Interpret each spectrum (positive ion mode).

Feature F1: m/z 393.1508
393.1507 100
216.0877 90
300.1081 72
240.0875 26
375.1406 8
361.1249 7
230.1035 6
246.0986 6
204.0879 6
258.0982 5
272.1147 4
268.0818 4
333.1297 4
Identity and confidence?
[M+H]+ of C16H20N6O6; best candidate, uncertain: COC(=O)NC(C(=O)OC)C(O)Cc1c(C)nc2n(C)c3nc[nH]c3c(=O)n12. (p = 0.67). tR 2.4 min.
Candidates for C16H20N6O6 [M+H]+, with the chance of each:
  COC(=O)NC(C(=O)OC)C(O)Cc1c(C)nc2n(C)c3nc[nH]c3c(=O)n12: 0.67
  COC(=O)NC(CC(O)c1c(C)nc2n(C)c3nc[nH]c3c(=O)n12)C(=O)OC (in silico): 0.03
  not listed: 0.30
Annotated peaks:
  204.0879 C9H10N5O+
  216.0877 C10H10N5O+
  230.1035 C11H12N5O+
  240.0875 C12H10N5O+
  246.0986 C11H12N5O2+
  258.0982 C12H12N5O2+
  300.1081 C14H14N5O3+ (loss of C2H7NO3)
  361.1249 C15H17N6O5+ (loss of CH4O)
  375.1406 C16H19N6O5+ (loss of H2O)
  393.1507 C16H21N6O6+ (precursor)

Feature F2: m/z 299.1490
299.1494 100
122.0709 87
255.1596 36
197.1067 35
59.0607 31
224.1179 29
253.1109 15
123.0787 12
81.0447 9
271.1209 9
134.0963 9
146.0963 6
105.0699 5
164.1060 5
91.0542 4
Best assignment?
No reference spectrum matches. Tentative formulas, best first: C16H19N4O2+ (score 0.20, explains 82%). Mass differences fit CO2 to 255.1596, C2H5NO2 to 224.1179. Low-mass fragments fit 146.0963 C10H12N+, 134.0963 C9H12N+, 122.0709 C6H8N3+, 105.0699 C8H9+, 81.0447 C4H5N2+, 59.0607 C2H7N2+. tR 2.5 min.

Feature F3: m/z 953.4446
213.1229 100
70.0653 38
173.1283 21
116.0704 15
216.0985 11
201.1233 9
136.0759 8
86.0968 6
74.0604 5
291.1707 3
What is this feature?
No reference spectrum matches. No confident formula. Low-mass fragments fit 173.1283 C8H17N2O2+, 116.0704 C5H10NO2+, 70.0653 C4H8N+. tR 2.5 min.

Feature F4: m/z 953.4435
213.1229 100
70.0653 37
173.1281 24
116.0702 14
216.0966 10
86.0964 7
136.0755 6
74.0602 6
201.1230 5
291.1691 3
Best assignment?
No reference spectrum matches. No confident formula. Low-mass fragments fit 173.1281 C8H17N2O2+, 136.0755 C8H10NO+, 116.0702 C5H10NO2+, 86.0964 C5H12N+, 74.0602 C3H8NO+, 70.0653 C4H8N+. tR 2.5 min.

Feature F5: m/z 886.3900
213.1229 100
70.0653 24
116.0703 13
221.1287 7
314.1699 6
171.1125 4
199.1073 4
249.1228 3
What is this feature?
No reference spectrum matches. No confident formula. Low-mass fragments fit 116.0703 C5H10NO2+, 70.0653 C4H8N+. tR 2.6 min.

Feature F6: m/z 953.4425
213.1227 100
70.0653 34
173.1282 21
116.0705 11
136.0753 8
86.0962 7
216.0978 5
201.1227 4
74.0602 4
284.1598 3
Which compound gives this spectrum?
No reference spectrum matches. No confident formula. Low-mass fragments fit 173.1282 C8H17N2O2+, 136.0753 C8H10NO+, 116.0705 C5H10NO2+, 86.0962 C5H12N+, 70.0653 C4H8N+. tR 2.6 min.

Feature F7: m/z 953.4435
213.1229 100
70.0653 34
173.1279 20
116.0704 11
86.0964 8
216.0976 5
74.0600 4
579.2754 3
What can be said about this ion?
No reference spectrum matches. No confident formula. Low-mass fragments fit 173.1279 C8H17N2O2+, 116.0704 C5H10NO2+, 86.0964 C5H12N+, 70.0653 C4H8N+. tR 2.7 min.

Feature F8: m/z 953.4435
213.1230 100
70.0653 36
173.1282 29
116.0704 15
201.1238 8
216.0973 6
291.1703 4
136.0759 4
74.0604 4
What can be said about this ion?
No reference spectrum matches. No confident formula. Low-mass fragments fit 173.1282 C8H17N2O2+, 116.0704 C5H10NO2+, 70.0653 C4H8N+. tR 2.8 min.

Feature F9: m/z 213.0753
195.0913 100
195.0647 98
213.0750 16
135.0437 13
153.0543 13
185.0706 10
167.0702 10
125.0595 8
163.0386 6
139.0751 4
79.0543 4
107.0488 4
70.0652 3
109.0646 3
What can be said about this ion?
Likely formula C10H12O5 ([M+H]+, ion C10H13O5+). (p = 0.91). tR 2.8 min.
Annotated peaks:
  79.0543 C6H7+
  125.0595 C7H9O2+ (loss of C3H4O3)
  135.0437 C8H7O2+ (loss of C2H6O3)
  139.0751 C8H11O2+ (loss of C2H2O3)
  153.0543 C8H9O3+ (loss of C2H4O2)
  163.0386 C9H7O3+ (loss of CH6O2)
  167.0702 C9H11O3+ (loss of CH2O2)
  195.0647 C10H11O4+ (loss of H2O)
  213.0750 C10H13O5+ (precursor)

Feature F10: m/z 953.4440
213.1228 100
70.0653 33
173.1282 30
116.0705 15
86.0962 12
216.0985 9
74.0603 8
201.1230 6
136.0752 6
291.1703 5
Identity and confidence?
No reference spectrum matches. No confident formula. Low-mass fragments fit 173.1282 C8H17N2O2+, 136.0752 C8H10NO+, 116.0705 C5H10NO2+, 86.0962 C5H12N+, 74.0603 C3H8NO+, 70.0653 C4H8N+. tR 2.9 min.

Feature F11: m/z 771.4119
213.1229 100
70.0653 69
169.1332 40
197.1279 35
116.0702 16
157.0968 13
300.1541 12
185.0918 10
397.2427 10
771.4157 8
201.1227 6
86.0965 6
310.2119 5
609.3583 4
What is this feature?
Likely formula C35H58N6O13 ([M+H]+, ion C35H59N6O13+). A better scan would help confirm this. (p = 0.83). tR 2.9 min.
Candidates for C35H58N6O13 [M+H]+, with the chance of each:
  CC(=CC(=O)N(O)CCCC1N=C(O)C(CCCN(O)C(=O)C=C(C)CCOC(=O)C(CCCN(O)C(=O)C=C(C)CCO)[N+](C)(C)[O-])N=C1O)CCO (in silico): 0.14
  CC(=O)NC(CCCN(O)C(=O)C=C(C)CCO)C(=O)OCCC(C)CC(=O)N(O)CCCC1N=C(O)C(CCCN(O)C(=O)C=C(C)CCO)N=C1O (in silico): 0.03
  not listed: 0.83
Annotated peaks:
  70.0653 C4H8N+
  86.0965 C5H12N+
  116.0702 C5H10NO2+
  157.0968 C7H13N2O2+
  169.1332 C9H17N2O+
  185.0918 C8H13N2O3+
  197.1279 C10H17N2O2+
  201.1227 C9H17N2O3+
  213.1229 C10H17N2O3+
  300.1541 C13H22N3O5+
  310.2119 C16H28N3O3+
  771.4157 C35H59N6O13+ (precursor)

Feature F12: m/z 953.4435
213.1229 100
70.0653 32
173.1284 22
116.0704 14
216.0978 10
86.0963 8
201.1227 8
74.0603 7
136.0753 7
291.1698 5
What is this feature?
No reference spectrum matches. No confident formula. Low-mass fragments fit 173.1284 C8H17N2O2+, 136.0753 C8H10NO+, 116.0704 C5H10NO2+, 86.0963 C5H12N+, 74.0603 C3H8NO+, 70.0653 C4H8N+. tR 2.9 min.

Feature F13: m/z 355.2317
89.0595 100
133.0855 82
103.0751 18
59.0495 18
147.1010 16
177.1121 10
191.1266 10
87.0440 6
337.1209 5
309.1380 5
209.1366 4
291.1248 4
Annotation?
Tentatively COCCOCCOCCOCCOCCOCCOCCCO or a related isomer (C16H34O8, [M+H]+). (p = 0.51). tR 3.0 min.
Candidates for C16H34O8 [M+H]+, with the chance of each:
  COCCOCCOCCOCCOCCOCCOCCOC: 0.23
  COCCOCCOCCOCCOCCOCCOCCCO: 0.05
  not listed: 0.72
Annotated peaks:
  59.0495 C3H7O+
  87.0440 C4H7O2+
  89.0595 C4H9O2+
  103.0751 C5H11O2+
  133.0855 C6H13O3+
  147.1010 C7H15O3+
  177.1121 C8H17O4+
  191.1266 C9H19O4+

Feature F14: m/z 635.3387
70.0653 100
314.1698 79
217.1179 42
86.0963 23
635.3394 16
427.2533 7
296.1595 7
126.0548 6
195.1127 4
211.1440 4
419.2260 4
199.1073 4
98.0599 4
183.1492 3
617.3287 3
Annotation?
Likely formula C30H46N6O9 ([M+H]+, ion C30H47N6O9+). (p = 0.79). tR 3.0 min.
Candidates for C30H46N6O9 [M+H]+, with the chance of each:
  CC(C)CC(NC(=O)C1CCCN1C(=O)C1CCC(=O)N1)C(=O)N1CCCC1C(=O)N1CCCC1C(=O)NC(C(=O)O)C(C)O (in silico): 0.12
  not listed: 0.88
Annotated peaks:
  70.0653 C4H8N+
  86.0963 C5H12N+
  126.0548 C6H8NO2+
  195.1127 C10H15N2O2+
  211.1440 C11H19N2O2+
  217.1179 C9H17N2O4+
  296.1595 C14H22N3O4+
  314.1698 C14H24N3O5+
  419.2260 C20H35O9+
  427.2533 C20H35N4O6+
  635.3394 C30H47N6O9+ (precursor)

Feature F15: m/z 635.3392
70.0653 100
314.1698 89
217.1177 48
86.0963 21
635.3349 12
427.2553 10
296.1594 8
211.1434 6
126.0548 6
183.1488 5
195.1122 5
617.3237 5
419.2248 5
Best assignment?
Likely formula C30H46N6O9 ([M+H]+, ion C30H47N6O9+). (p = 0.78). tR 3.1 min.
Candidates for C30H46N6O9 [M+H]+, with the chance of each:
  CC(C)CC(NC(=O)C1CCCN1C(=O)C1CCC(=O)N1)C(=O)N1CCCC1C(=O)N1CCCC1C(=O)NC(C(=O)O)C(C)O (in silico): 0.12
  not listed: 0.88
Annotated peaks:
  70.0653 C4H8N+
  86.0963 C5H12N+
  126.0548 C6H8NO2+
  183.1488 C10H19N2O+
  195.1122 C10H15N2O2+
  211.1434 C11H19N2O2+
  217.1177 C9H17N2O4+
  296.1594 C14H22N3O4+
  314.1698 C14H24N3O5+
  419.2248 C16H31N6O7+
  635.3349 C30H47N6O9+ (precursor)

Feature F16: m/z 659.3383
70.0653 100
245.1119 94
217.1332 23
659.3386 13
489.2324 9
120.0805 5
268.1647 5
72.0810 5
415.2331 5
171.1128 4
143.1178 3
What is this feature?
Likely CC(NC(=O)C(N)C(C)C)C(=O)N1CCCC1C(=O)NC(Cc1ccccc1)C(=O)N1CCCC1C(=O)NC(CCC(=O)O)C(=O)O or a close isomer (C32H46N6O9, [M+H]+). (p = 0.74). tR 3.2 min.
Candidates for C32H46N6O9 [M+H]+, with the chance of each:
  CC(NC(=O)C(N)C(C)C)C(=O)N1CCCC1C(=O)NC(Cc1ccccc1)C(=O)N1CCCC1C(=O)NC(CCC(=O)O)C(=O)O: 0.74
  not listed: 0.26
Annotated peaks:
  70.0653 C4H8N+
  72.0810 C4H10N+
  120.0805 C8H10N+
  171.1128 C8H15N2O2+
  217.1332 C13H17N2O+
  245.1119 C10H17N2O5+
  268.1647 C13H22N3O3+
  415.2331 C22H31N4O4+
  489.2324 C24H33N4O7+
  659.3386 C32H47N6O9+ (precursor)

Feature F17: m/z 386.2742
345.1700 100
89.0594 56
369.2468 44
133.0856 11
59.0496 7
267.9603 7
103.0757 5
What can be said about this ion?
Likely formula C17H36O8 ([M+NH4]+, ion C17H40NO8+). A better scan would help confirm this. (p = 0.92). tR 3.5 min.
Annotated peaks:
  59.0496 C3H7O+
  89.0594 C4H9O2+
  103.0757 C5H11O2+
  133.0856 C6H13O3+
  369.2468 C17H37O8+ (loss of NH3)

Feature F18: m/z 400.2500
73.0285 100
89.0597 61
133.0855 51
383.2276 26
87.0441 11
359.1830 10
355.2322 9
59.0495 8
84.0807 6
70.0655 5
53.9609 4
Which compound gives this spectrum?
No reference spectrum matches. No confident formula. Low-mass fragments fit 133.0855 C6H13O3+, 89.0597 C4H9O2+, 87.0441 C4H7O2+, 84.0807 C5H10N+, 73.0285 C3H5O2+, 59.0495 C3H7O+. tR 3.7 min.

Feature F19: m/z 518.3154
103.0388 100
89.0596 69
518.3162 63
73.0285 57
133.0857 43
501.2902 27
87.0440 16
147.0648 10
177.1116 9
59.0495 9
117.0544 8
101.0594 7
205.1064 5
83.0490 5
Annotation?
Likely formula C22H44O12 ([M+NH4]+, ion C22H48NO12+). Likely class: Carboxylic acids and derivatives. A better scan would help confirm this. (p = 0.87). tR 3.8 min.
Candidates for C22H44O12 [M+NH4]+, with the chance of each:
  CCOC(=O)COCCOCCOCCOCCOCCOCCOCCOCCOCCO (in silico): 0.16
  COC(=O)CCOCCOCCOCCOCCOCCOCCOCCOCCOCCO: 0.03
  not listed: 0.81
Annotated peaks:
  59.0495 C3H7O+
  73.0285 C3H5O2+
  83.0490 C5H7O+
  87.0440 C4H7O2+
  89.0596 C4H9O2+
  101.0594 C5H9O2+
  103.0388 C4H7O3+
  117.0544 C5H9O3+
  133.0857 C6H13O3+
  147.0648 C6H11O4+
  177.1116 C8H17O4+
  205.1064 C9H17O5+
  501.2902 C22H45O12+ (loss of NH3)
  518.3162 C22H48NO12+ (precursor)

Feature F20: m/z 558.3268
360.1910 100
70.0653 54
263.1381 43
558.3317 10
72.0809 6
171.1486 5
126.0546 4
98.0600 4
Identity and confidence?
Likely CC(C)C(N)C(=O)NC(C(=O)N1CCCC1C(=O)N1CCCC1C(=O)NC(Cc1ccccc1)C(=O)O)C(C)C or a close isomer (C29H43N5O6, [M+H]+). (p = 0.78). tR 3.9 min.
Candidates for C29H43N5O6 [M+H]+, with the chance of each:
  CC(C)C(N)C(=O)NC(C(=O)N1CCCC1C(=O)N1CCCC1C(=O)NC(Cc1ccccc1)C(=O)O)C(C)C: 0.78
  not listed: 0.22
Annotated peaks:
  70.0653 C4H8N+
  72.0809 C4H10N+
  126.0546 C6H8NO2+
  171.1486 C9H19N2O+
  263.1381 C14H19N2O3+
  360.1910 C19H26N3O4+
  558.3317 C29H44N5O6+ (precursor)

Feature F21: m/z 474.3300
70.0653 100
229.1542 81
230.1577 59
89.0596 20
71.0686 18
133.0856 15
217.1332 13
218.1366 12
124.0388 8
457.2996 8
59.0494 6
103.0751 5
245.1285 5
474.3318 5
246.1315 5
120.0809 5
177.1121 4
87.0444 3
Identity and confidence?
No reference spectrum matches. No confident formula. Low-mass fragments fit 133.0856 C6H13O3+, 124.0388 C6H6NO2+, 103.0751 C5H11O2+, 89.0596 C4H9O2+, 70.0653 C4H8N+, 59.0494 C3H7O+. tR 3.9 min.

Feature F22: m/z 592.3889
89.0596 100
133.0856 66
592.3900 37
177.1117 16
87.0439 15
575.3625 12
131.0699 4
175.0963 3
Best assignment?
Tentatively OCCOCCOCCOCCOCCOCCCCOCCOCCOCCOCCOCCOCCO or a related isomer (C26H54O13, [M+NH4]+). (p = 0.50). tR 4.0 min.
Candidates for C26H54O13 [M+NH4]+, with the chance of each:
  CCOCCOCCOCCOCCOCCOCCOCCOCCOCCOCCOCCOCCO: 0.30
  OCCOCCOCCOCCOCCOCCCCOCCOCCOCCOCCOCCOCCO: 0.05
  not listed: 0.65
Annotated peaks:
  87.0439 C4H7O2+
  89.0596 C4H9O2+
  131.0699 C6H11O3+
  133.0856 C6H13O3+
  177.1117 C8H17O4+
  575.3625 C26H55O13+ (loss of NH3)
  592.3900 C26H58NO13+ (precursor)

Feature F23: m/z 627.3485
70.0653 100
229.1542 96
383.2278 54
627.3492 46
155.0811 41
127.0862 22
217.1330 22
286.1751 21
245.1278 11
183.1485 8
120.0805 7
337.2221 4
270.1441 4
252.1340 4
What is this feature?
Likely Isoleucine, L-prolyl-phenylalanyl-prolylglycyl-prolyl-, CCC(C)C(NC(=O)C1CCCN1C(=O)CNC(=O)C1CCCN1C(=O)C(Cc1ccccc1)NC(=O)C1CCCN1)C(=O)O or a close isomer (C32H46N6O7, [M+H]+). Likely class: Polypeptides. (p = 0.74). tR 4.0 min.
Candidates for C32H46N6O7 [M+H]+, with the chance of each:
  Isoleucine, L-prolyl-phenylalanyl-prolylglycyl-prolyl-, CCC(C)C(NC(=O)C1CCCN1C(=O)CNC(=O)C1CCCN1C(=O)C(Cc1ccccc1)NC(=O)C1CCCN1)C(=O)O: 0.74
  not listed: 0.26
Annotated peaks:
  70.0653 C4H8N+
  120.0805 C8H10N+
  127.0862 C6H11N2O+
  155.0811 C7H11N2O2+
  183.1485 C10H19N2O+
  217.1330 C13H17N2O+
  229.1542 C11H21N2O3+
  245.1278 C14H17N2O2+
  286.1751 C13H24N3O4+
  383.2278 C18H31N4O5+
  627.3492 C32H47N6O7+ (precursor)

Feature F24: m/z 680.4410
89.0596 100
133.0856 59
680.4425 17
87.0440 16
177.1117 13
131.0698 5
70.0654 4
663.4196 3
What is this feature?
Likely formula C30H62O15 ([M+NH4]+, ion C30H66NO15+). (p = 0.87). tR 4.2 min.
Candidates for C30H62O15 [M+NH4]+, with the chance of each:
  CCOCCOCCOCCOCCOCCOCCOCCOCCOCCOCCOCCOCCOCCOCCO: 0.43
  OCCOCCOCCOCCOCCOCCOCCCCOCCOCCOCCOCCOCCOCCOCCO: 0.17
  not listed: 0.40
Annotated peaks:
  87.0440 C4H7O2+
  89.0596 C4H9O2+
  131.0698 C6H11O3+
  133.0856 C6H13O3+
  177.1117 C8H17O4+
  680.4425 C30H66NO15+ (precursor)

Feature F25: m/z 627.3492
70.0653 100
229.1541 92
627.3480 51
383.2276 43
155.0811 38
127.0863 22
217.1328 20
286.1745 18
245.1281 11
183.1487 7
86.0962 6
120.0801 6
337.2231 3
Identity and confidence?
Likely Isoleucine, L-prolyl-phenylalanyl-prolylglycyl-prolyl-, CCC(C)C(NC(=O)C1CCCN1C(=O)CNC(=O)C1CCCN1C(=O)C(Cc1ccccc1)NC(=O)C1CCCN1)C(=O)O or a close isomer (C32H46N6O7, [M+H]+). (p = 0.74). tR 4.3 min.
Candidates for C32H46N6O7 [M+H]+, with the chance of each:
  Isoleucine, L-prolyl-phenylalanyl-prolylglycyl-prolyl-, CCC(C)C(NC(=O)C1CCCN1C(=O)CNC(=O)C1CCCN1C(=O)C(Cc1ccccc1)NC(=O)C1CCCN1)C(=O)O: 0.74
  not listed: 0.26
Annotated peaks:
  70.0653 C4H8N+
  86.0962 C5H12N+
  120.0801 C8H10N+
  127.0863 C6H11N2O+
  155.0811 C7H11N2O2+
  183.1487 C10H19N2O+
  217.1328 C13H17N2O+
  229.1541 C11H21N2O3+
  245.1281 C14H17N2O2+
  286.1745 C11H22N6O3+•
  383.2276 C18H31N4O5+
  627.3480 C32H47N6O7+ (precursor)

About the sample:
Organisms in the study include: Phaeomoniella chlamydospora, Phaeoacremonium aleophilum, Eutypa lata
Instrument: Q Exactive
This injection: material: fungal culture extract
Study: Fungal Siderophores
Accession: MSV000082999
